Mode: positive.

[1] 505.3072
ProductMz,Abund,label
125.0942,2,
211.0911,74,C9H16NaO4+
212.0948,11,
317.2053,36,C18H30NaO3+
318.2107,7,
319.2115,2,
333.1992,3,C18H30NaO4+
339.2839,2,
405.2281,2,
461.2582,7,
503.3296,2,
505.3066,100,precursor
Interpretation: Tentative composition C27H46NaO7+. Estimated probability 0.87. It comes off at 7.1 min.

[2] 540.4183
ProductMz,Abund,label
81.0690,3,
102.0901,9,C5H12NO+
123.1151,20,C9H15+
124.1181,2,
184.0712,3,
283.2594,33,C18H35O2+
284.2625,7,
300.2850,3,
340.3168,100,C21H42NO2+
341.3198,25,
342.3224,2,
366.3317,6,C23H44NO2+
540.4181,25,precursor
Interpretation: Ion C31H58NO6+, likely [M+H]+ of C31H57NO6; structure open. Estimated probability 0.81. It comes off at 7.5 min.
Structure candidates for C31H57NO6 [M+H]+, most likely first: CCCCCCCCCCCCCCCC(=O)OCCN1C(C)(C)CC(OC(=O)CCC(=O)O)CC1(C)C (in silico) 0.23; something else 0.77

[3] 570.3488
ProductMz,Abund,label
86.0956,4,C5H12N+
104.1059,23,C5H14NO+
124.9986,5,C2H6O4P+
184.0715,100,C5H15NO4P+
185.0738,6,
258.1068,2,
278.1430,5,
552.3391,4,
570.3484,27,precursor
Interpretation: Likely the lipid LPC 22:5 (C30H52NO7P, [M+H]+). Estimated probability 0.89. It comes off at 6.7 min.

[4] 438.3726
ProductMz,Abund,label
71.0849,9,C5H11+
85.0998,15,C6H13+
89.0584,78,
90.0606,4,
98.9822,4,
107.0687,4,C4H11O3+
113.1321,3,
127.0151,4,
127.1465,5,C9H19+
133.0841,100,
134.0880,10,
135.1166,4,
151.0949,12,C6H15O4+
155.0070,14,
177.1101,20,
183.0410,5,
183.2080,4,C13H27+
195.1199,9,C8H19O5+
239.1462,85,C10H23O6+
240.1504,9,
313.2699,24,
421.3446,12,
Interpretation: Ion C23H52NO6+, likely [M+NH4]+ of C23H48O6; structure open. This scan alone may not settle the call. Estimated probability 0.90. It comes off at 7.6 min.
Structure candidates for C23H48O6 [M+NH4]+, most likely first: 2-[2-[2-[2-(2-tridecoxyethoxy)ethoxy]ethoxy]ethoxy]ethanol, CCCCCCCCCCCCCOCCOCCOCCOCCOCCO 0.11; CCCCCCCCCCCC(C)OCCOCCOCCOCCOCCO (in silico) 0.07; CCCCCCCC(CCCCC)OCCOCCOCCOCCOCCO 0.03; something else 0.79

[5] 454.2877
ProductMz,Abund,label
95.0845,2,
155.0092,4,C3H8O5P+
173.0197,2,
239.2339,3,
282.2765,16,C18H36NO+
283.2789,4,
313.2707,100,C19H37O3+
314.2735,23,
Interpretation: Ion C21H45NO7P+, likely [M+H]+ of C21H44NO7P; structure open. This scan alone may not settle the call. Estimated probability 0.75. It comes off at 6.6 min.

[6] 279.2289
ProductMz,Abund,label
67.0545,38,C5H7+
79.0533,19,C6H7+
81.0691,100,C6H9+
91.0533,10,C7H7+
93.0685,24,C7H9+
95.0846,98,C7H11+
105.0692,8,C8H9+
107.0833,18,C8H11+
109.1003,34,C8H13+
121.1004,13,C9H13+
123.1164,15,C9H15+
131.0836,13,C10H11+
133.0996,8,C10H13+
135.1151,19,C10H15+
137.1309,9,C10H17+
145.1004,9,C11H13+
147.1165,7,C11H15+
149.1303,15,C11H17+
159.1162,7,
173.1308,10,
184.0733,9,
279.2295,7,precursor
Interpretation: Tentative composition C18H31O2+. This scan alone may not settle the call. Estimated probability 0.73. It comes off at 6.7 min.

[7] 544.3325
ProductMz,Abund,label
86.0959,8,C5H12N+
104.1057,41,C5H14NO+
105.1085,3,
124.9983,7,C2H6O4P+
146.9800,10,
184.0712,100,C5H15NO4P+
185.0746,6,
258.1070,3,
337.2701,5,C21H37O3+
483.2421,40,
484.2458,9,
526.3221,3,
542.3152,6,
544.3325,17,precursor
Interpretation: Likely the lipid LPC 20:4 (C28H50NO7P, [M+H]+). Estimated probability 0.73. It comes off at 6.4 min.

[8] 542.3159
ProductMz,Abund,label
81.0692,2,
86.0956,9,C5H12N+
95.0846,3,
104.1060,7,C5H14NO+
146.9805,100,C2H5NaO4P+
147.9837,3,
164.9903,6,C2H7NaO5P+
184.0717,4,
240.0975,9,
263.2346,2,
337.2024,3,
337.2703,68,
338.2737,17,
339.2754,2,
359.2518,7,
473.1942,2,
483.2431,67,C23H41NaO7P+ loss of C3H9N
484.2462,18,
485.2496,3,
539.3088,3,
539.8091,3,
542.3164,32,precursor
Interpretation: Tentative composition C26H50NNaO7P+. Estimated probability 0.57. It comes off at 6.3 min.

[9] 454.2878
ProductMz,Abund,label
109.1005,4,C8H13+
123.1144,8,
140.0652,6,
184.0728,12,C5H15NO4P+
239.2358,4,C16H31O+
240.0997,7,
241.1028,4,
257.2468,5,C16H33O2+
282.2775,12,C18H36NO+
283.2778,4,
313.2707,100,C19H37O3+
314.2747,29,
Interpretation: Tentative composition C21H45NO7P+. This scan alone may not settle the call. Estimated probability 0.83. It comes off at 6.5 min.

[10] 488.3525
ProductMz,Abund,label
81.0687,3,
95.0846,4,C7H11+
98.9822,12,
109.1000,6,C8H13+
123.1168,4,C9H15+
133.0830,6,
135.1158,3,
147.0824,3,
155.0087,13,
173.0168,5,
184.0713,4,
239.2373,3,
247.0583,3,
277.2139,6,
313.2159,4,
313.2706,100,C19H37O3+
314.2753,42,
315.2776,3,
317.2018,6,
369.1925,3,
419.1755,5,
471.3283,4,
Interpretation: Ion C26H50NO7+, likely [M+NH4]+ of C26H46O7; structure open. This scan alone may not settle the call. Estimated probability 0.92. It comes off at 6.9 min.
Structure candidates for C26H46O7 [M+NH4]+, most likely first: CC(C)(C)CC(C)(C)c1ccc(OCCOCCOCCOCCOCCOCCO)cc1 0.48; CCCCCCCCc1ccc(OCCOCCOCCOCCOCCOCCO)cc1 0.10; something else 0.42

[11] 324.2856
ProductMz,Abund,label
62.0600,18,C2H8NO+
67.0530,16,C5H7+
79.0534,15,C6H7+
81.0694,54,C6H9+
91.0537,35,C7H7+
93.0685,30,C7H9+
95.0841,100,C7H11+
105.0679,14,C8H9+
107.0835,25,C8H11+
109.0997,45,C8H13+
119.0841,18,C9H11+
121.0986,19,
123.1154,23,C9H15+
133.0988,21,
135.1153,15,C10H15+
147.1149,12,C11H15+
149.1298,11,
161.1303,13,C12H17+
263.2318,23,
306.2752,84,C20H36NO+ loss of H2O
307.2620,31,C20H35O2+ loss of NH3
324.2854,19,precursor
Interpretation: Ion C20H38NO2+, likely [M+H]+ of C20H37NO2; structure open. Estimated probability 0.98. It comes off at 7.3 min.

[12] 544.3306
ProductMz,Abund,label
86.0954,5,C5H12N+
104.1056,33,C5H14NO+
105.1084,2,
146.9801,16,C2H5NaO4P+
184.0714,4,
339.2852,14,
340.2881,3,
441.2316,2,
485.2576,100,C23H43NaO7P+ loss of C3H9N
486.2612,26,
487.2640,4,
504.3391,4,
544.3303,18,
Interpretation: Ion C26H52NNaO7P+, likely [M+Na]+ of C26H52NO7P; structure open. This scan alone may not settle the call. Estimated probability 0.74. It comes off at 6.8 min.

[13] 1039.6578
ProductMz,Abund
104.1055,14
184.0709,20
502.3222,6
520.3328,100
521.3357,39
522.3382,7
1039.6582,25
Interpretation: Tentative composition C52H101N2O14P2+. This scan alone may not settle the call. Some main peaks are unassigned, so the spectrum may be mixed. It comes off at 6.4 min.

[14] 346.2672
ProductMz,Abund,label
95.0838,2,
106.0465,2,
179.1401,8,C10H20NaO+
283.2617,3,C18H35O2+ loss of C2H2NNa
284.2636,14,
285.2651,10,
286.2734,2,C17H36NO2+ loss of C3HNa
301.1675,2,
328.2172,2,
346.2680,100,precursor
Interpretation: Composition C20H37NNaO2+; not identified further. This ion alone may not settle the call. Estimated probability 0.96. It comes off at 7.3 min.

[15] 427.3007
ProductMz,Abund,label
67.0546,14,C5H7+
81.0702,31,C6H9+
83.0845,25,C6H11+
93.0686,36,C7H9+
95.0844,64,C7H11+
97.0273,77,C5H5O2+
97.0997,27,C7H13+
99.0426,50,C5H7O2+
107.0844,17,C8H11+
109.0276,24,C6H5O2+
109.1001,43,C8H13+
111.1160,19,C8H15+
121.0995,68,C9H13+
123.1159,21,C9H15+
127.0376,48,C6H7O3+
135.1153,67,C10H15+
149.1311,37,C11H17+
153.1253,17,C10H17O+
163.1470,18,C12H19+
247.2406,42,C18H31+
265.2488,100,C18H33O+
266.2531,21,
Interpretation: Tentative composition C24H43O6+. Estimated probability 0.89. It comes off at 6.9 min.

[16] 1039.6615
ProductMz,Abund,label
184.0715,76,C5H15NO4P+
185.0754,4,
359.1685,46,
359.6718,17,
360.1707,6,
520.3344,47,
521.3391,12,
522.3430,3,
536.3061,4,
536.8083,3,
539.8109,3,
542.3141,4,
617.3323,18,
617.8322,12,
618.3346,7,
698.3554,100,
698.8584,75,
699.3613,30,
699.8593,10,
700.3580,6,
701.3656,5,
1039.6672,7,precursor
Interpretation: Tentative composition C52H101N2O14P2+. This scan alone may not settle the call. Estimated probability 0.81. It comes off at 6.3 min.

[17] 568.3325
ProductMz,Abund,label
86.0964,4,C5H12N+
104.1060,23,C5H14NO+
124.9980,4,
155.0090,3,
184.0713,100,C5H15NO4P+
185.0746,6,
239.2358,2,
313.2697,24,C19H37O3+
507.2403,5,
550.3199,2,
568.3317,14,
Interpretation: A weak lead: LPC 22:6, C30H50NO7P, [M+H]+. This scan alone may not settle the call. Estimated probability 0.62. It comes off at 6.5 min.

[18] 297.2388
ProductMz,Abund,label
71.0852,11,C5H11+
79.0538,33,C6H7+
81.0693,28,C6H9+
83.0843,18,C6H11+
93.0675,31,
95.0848,68,C7H11+
97.0635,13,C6H9O+
97.0982,32,
99.0787,12,C6H11O+
107.0845,50,C8H11+
109.0998,35,C8H13+
119.0845,12,C9H11+
125.0934,29,
133.1001,12,C10H13+
135.0802,15,C9H11O+
135.1152,41,C10H15+
145.0990,12,C11H13+
147.1155,33,C11H15+
153.1265,16,C10H17O+
169.1557,24,
183.1353,100,C11H19O2+
251.2327,14,
Interpretation: Tentative composition C18H33O3+. This scan alone may not settle the call. Estimated probability 0.51. It comes off at 7.2 min.

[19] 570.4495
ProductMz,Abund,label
71.0825,3,
85.1002,7,C6H13+
87.0441,3,
89.0585,46,C4H9O2+
90.0625,3,
127.1457,4,
131.0697,4,
133.0841,100,C6H13O3+
134.0863,7,
177.1102,49,C8H17O4+
178.1131,4,
183.2077,15,
221.1355,6,C10H21O5+
271.2606,4,C17H35O2+
283.1710,6,
315.2837,5,
327.1971,6,C14H31O8+
371.2222,35,C16H35O9+
372.2250,6,
553.4227,13,C29H61O9+ loss of NH3
554.4254,5,
570.4492,6,precursor
Interpretation: Ion C29H64NO9+, likely [M+NH4]+ of C29H60O9; structure open. This scan alone may not settle the call. Estimated probability 0.77. It comes off at 7.7 min.
Structure candidates for C29H60O9 [M+NH4]+, most likely first: CCCCCCCCCCCC(C)OCCOCCOCCOCCOCCOCCOCCOCCO 0.19; CCCCCCCCCCCCCOCCOCCOCCOCCOCCOCCOCCOCCO 0.10; CCCCCCCCCCC(CC)OCCOCCOCCOCCOCCOCCOCCOCCO (in silico) 0.03; something else 0.68

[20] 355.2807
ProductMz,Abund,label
67.0544,20,C5H7+
81.0690,72,C6H9+
91.0535,23,C7H7+
93.0683,23,C7H9+
95.0846,100,C7H11+
105.0674,20,
107.0841,27,C8H11+
109.0998,72,C8H13+
119.0848,20,C9H11+
121.1002,37,C9H13+
123.1159,43,C9H15+
133.0989,37,C10H13+
135.1158,24,C10H15+
137.1325,27,C10H17+
147.1152,41,C11H15+
149.1301,22,C11H17+
161.1311,42,C12H17+
163.1465,26,C12H19+
175.1472,29,C13H19+
245.2240,48,C18H29+
263.2350,86,C18H31O+ loss of C3H8O3
337.2707,20,C21H37O3+ loss of H2O
Interpretation: Ion C21H39O4+, likely [M+H]+ of C21H38O4; structure open. Estimated probability 0.95. It comes off at 6.3 min.

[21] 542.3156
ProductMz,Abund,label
86.0958,4,C5H12N+
124.9986,4,
146.9803,21,C2H5NaO4P+
184.0715,100,
185.0750,5,
337.2706,14,
338.2740,4,
483.2432,12,C23H41NaO7P+ loss of C3H9N
484.2473,4,
542.3162,5,precursor
Interpretation: Tentative composition C26H50NNaO7P+. Estimated probability 0.87. It comes off at 6.3 min.

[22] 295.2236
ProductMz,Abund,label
79.0538,28,C6H7+
81.0329,70,C5H5O+
81.0691,36,C6H9+
83.0485,19,C5H7O+
91.0531,29,C7H7+
93.0685,34,C7H9+
95.0479,55,C6H7O+
95.0842,27,C7H11+
105.0684,31,C8H9+
107.0846,34,C8H11+
109.0639,16,C7H9O+
109.0999,23,C8H13+
119.0843,22,C9H11+
121.1000,15,C9H13+
133.0999,38,C10H13+
135.1159,15,C10H15+
147.1150,25,C11H15+
151.1102,100,C10H15O+
161.1310,20,C12H17+
165.1258,51,C11H17O+
179.1410,20,C12H19O+
277.2135,30,C18H29O2+ loss of H2O
Interpretation: Likely the lipid FA 18:3;O (C18H30O3, [M+H]+). Estimated probability 0.70. It comes off at 6.9 min.

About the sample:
Source given for the study: food metagenome
Instrument: maXis
Preparation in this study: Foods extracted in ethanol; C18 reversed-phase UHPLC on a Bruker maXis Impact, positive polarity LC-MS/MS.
Sample: dose: 1x dilution; method: C18 RP-UHPLC, positive mode, maXis Impact; material: food; extract: ethanol
Study: FOOD Project - Plate 1
Accession: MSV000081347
